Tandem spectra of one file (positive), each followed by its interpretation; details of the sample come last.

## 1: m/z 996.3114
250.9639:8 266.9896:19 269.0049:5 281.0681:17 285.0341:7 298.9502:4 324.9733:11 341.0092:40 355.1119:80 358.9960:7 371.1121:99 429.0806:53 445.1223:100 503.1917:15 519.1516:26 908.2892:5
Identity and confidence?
Likely siloxane background ion. This scan alone may not settle the call. Retention time: 22.9 min.

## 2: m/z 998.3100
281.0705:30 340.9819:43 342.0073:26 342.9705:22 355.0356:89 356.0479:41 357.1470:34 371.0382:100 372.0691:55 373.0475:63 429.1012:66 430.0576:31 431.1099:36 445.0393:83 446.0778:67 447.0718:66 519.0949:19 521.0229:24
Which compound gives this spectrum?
Likely siloxane background ion. This scan alone may not settle the call. Retention time: 22.9 min.

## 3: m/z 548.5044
107.0493:100[C7H7O+] 149.0602:71[C9H9O2+] 163.1120:15[C11H15O+] 167.0708:9[C9H11O3+] 205.1231:4[C13H17O2+]
Best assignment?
Likely Irganox 1076, CCCCCCCCCCCCCCCCCCOC(=O)CCc1cc(C(C)(C)C)c(O)c(C(C)(C)C)c1 or a close isomer (C35H62O3, [M+NH4]+). Retention time: 23.2 min.
Possible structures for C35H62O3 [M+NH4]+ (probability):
Irganox 1076, CCCCCCCCCCCCCCCCCCOC(=O)CCc1cc(C(C)(C)C)c(O)c(C(C)(C)C)c1, p=82%
other, p=18%

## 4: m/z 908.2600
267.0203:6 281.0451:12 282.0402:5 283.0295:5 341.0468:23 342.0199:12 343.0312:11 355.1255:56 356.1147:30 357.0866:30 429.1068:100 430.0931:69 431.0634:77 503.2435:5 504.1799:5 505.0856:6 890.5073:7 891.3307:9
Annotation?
Likely siloxane background ion. This scan alone may not settle the call. Retention time: 24.0 min.

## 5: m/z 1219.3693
281.1180:45[C18H17O3+] 324.9853:26 326.9113:28 341.0248:45 343.0743:26 354.9234:100[C2H4NaO19+] 356.0667:16[C20H13NaO5+•] 357.0370:27[C19H10NaO6+] 371.0667:89 372.1088:28 429.1577:67[C14H30NaO13+] 430.1136:37[C18H22O12+•] 431.0977:19 445.0757:90 446.1785:54 447.1873:41[C20H31O11+] 502.9825:15 1177.9075:18
What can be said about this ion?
Best ion formula, uncertain: C54H68NaO30+. Retention time: 24.4 min.

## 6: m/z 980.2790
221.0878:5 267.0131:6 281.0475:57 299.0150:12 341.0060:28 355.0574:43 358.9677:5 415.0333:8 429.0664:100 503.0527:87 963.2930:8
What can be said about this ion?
Likely siloxane background ion. This scan alone may not settle the call. Retention time: 24.5 min.

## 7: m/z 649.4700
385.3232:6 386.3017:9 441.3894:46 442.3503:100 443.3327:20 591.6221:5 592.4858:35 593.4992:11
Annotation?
Best ion formula, uncertain: C42H64O3P+. The selected precursor is its M+2 isotope peak. Retention time: 24.6 min.

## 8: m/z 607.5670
95.0856:33[C7H11+] 96.0889:2 97.1012:17[C7H13+] 109.1014:25[C8H13+] 111.1170:10[C8H15+] 123.1172:16[C9H15+] 125.1327:3[C9H17+] 137.1329:8[C10H17+] 151.1485:3[C11H19+] 165.1641:2[C12H21+] 193.1956:1[C14H25+] 249.2585:5[C18H33+] 267.2690:16[C18H35O+] 268.2725:2 607.5682:100[C39H75O4+ precursor]
What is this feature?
Ion formula C39H75O4+; adduct and structure open. Class: Glycerolipids. Retention time: 24.9 min.

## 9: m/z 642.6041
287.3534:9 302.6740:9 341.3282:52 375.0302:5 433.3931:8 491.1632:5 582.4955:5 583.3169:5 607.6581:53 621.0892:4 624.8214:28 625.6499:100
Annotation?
Best ion formula, uncertain: C39H80NO5+. Retention time: 24.9 min.

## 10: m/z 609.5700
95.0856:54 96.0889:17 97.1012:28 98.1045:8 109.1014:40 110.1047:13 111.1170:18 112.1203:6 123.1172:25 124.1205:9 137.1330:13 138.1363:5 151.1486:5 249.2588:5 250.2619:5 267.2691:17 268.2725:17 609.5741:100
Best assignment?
Best ion formula, uncertain: C39H75O4+. The selected precursor is its M+2 isotope peak. Retention time: 24.9 min.

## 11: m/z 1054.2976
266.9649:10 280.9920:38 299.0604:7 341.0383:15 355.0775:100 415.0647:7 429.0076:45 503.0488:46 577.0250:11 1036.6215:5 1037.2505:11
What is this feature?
Likely siloxane background ion. This scan alone may not settle the call. Retention time: 25.0 min.

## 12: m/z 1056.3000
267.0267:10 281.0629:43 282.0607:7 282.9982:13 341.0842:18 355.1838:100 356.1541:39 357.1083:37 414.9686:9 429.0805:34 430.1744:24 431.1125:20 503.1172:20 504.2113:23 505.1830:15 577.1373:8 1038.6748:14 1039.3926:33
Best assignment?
Likely siloxane background ion. This scan alone may not settle the call. Retention time: 25.1 min.

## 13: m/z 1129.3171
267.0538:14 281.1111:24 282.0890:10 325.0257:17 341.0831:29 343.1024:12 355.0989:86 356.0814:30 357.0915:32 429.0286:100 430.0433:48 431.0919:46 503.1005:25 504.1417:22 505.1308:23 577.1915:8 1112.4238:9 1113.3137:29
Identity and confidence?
Likely siloxane background ion. This scan alone may not settle the call. Retention time: 25.5 min.

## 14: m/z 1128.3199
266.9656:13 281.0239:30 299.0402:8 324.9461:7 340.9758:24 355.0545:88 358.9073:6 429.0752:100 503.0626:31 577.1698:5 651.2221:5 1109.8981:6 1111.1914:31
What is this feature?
Likely siloxane background ion. This scan alone may not settle the call. Retention time: 25.5 min.

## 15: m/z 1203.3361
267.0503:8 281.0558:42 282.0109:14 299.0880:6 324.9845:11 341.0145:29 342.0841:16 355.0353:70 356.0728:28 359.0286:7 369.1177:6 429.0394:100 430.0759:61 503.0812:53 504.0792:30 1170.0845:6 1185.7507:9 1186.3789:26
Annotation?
Likely siloxane background ion. This scan alone may not settle the call. Retention time: 25.7 min.

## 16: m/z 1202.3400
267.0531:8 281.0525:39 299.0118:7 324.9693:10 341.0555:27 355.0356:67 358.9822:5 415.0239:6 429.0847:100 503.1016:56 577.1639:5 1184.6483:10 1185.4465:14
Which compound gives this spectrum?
Likely siloxane background ion. This scan alone may not settle the call. Retention time: 25.7 min.

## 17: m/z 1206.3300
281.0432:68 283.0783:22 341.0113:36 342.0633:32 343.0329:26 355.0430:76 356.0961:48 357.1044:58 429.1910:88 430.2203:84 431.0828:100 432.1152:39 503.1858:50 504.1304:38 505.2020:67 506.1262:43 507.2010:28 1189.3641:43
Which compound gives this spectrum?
Likely siloxane background ion. This scan alone may not settle the call. Retention time: 25.8 min.

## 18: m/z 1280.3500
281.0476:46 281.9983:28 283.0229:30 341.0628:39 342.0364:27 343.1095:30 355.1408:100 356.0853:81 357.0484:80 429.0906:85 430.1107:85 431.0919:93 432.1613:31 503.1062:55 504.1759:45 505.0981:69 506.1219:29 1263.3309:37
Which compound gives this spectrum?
Likely siloxane background ion. This scan alone may not settle the call. Retention time: 26.1 min.

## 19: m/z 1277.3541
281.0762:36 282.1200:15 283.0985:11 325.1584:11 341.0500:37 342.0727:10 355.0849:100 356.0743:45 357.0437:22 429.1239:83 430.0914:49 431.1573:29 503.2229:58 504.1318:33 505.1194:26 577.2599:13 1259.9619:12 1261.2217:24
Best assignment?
Likely siloxane background ion. This scan alone may not settle the call. Retention time: 26.2 min.

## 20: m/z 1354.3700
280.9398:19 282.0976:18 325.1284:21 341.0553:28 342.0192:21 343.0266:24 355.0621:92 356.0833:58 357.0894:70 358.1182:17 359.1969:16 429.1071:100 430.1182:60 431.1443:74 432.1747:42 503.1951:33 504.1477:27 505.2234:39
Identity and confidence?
Likely siloxane background ion. This scan alone may not settle the call. Retention time: 26.3 min.

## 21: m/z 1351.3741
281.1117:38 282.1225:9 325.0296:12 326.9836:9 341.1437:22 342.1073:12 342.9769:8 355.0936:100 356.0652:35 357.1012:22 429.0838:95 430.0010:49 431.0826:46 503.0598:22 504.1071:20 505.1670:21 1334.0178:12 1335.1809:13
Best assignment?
Likely siloxane background ion. This scan alone may not settle the call. Retention time: 26.5 min.

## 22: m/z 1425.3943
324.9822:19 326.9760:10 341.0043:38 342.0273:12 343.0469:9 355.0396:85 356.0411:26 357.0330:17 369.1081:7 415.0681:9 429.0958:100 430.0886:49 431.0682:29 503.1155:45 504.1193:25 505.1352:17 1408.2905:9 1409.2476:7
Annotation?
Likely siloxane background ion. This scan alone may not settle the call. Retention time: 26.6 min.

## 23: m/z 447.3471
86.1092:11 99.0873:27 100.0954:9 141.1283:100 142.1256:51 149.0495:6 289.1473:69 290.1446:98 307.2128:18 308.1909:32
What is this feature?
Best ion formula, uncertain: C28H47O4+. Some main peaks are unassigned, so the spectrum may be mixed. Retention time: 26.7 min.

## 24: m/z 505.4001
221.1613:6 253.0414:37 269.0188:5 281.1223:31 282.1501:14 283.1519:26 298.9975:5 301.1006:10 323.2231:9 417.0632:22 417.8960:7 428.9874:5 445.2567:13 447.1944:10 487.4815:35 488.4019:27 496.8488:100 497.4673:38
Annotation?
Best ion formula, uncertain: C30H53N2O4+. This scan alone may not settle the call. Some main peaks are unassigned, so the spectrum may be mixed. Retention time: 26.8 min.

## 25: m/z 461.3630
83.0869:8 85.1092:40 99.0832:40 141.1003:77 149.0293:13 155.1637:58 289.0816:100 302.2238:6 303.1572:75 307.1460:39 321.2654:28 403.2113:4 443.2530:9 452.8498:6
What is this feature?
Best ion formula, uncertain: C29H49O4+. This scan alone may not settle the call. Some main peaks are unassigned, so the spectrum may be mixed. Retention time: 27.0 min.

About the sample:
Sample origin: Homo sapiens
Instrument: LTQ Velos ETD
Material: cerebrospinal fluid
Clinical group: reference population (no known metabolic disease)
Method: lipidomics LC-MS/MS positive mode
Data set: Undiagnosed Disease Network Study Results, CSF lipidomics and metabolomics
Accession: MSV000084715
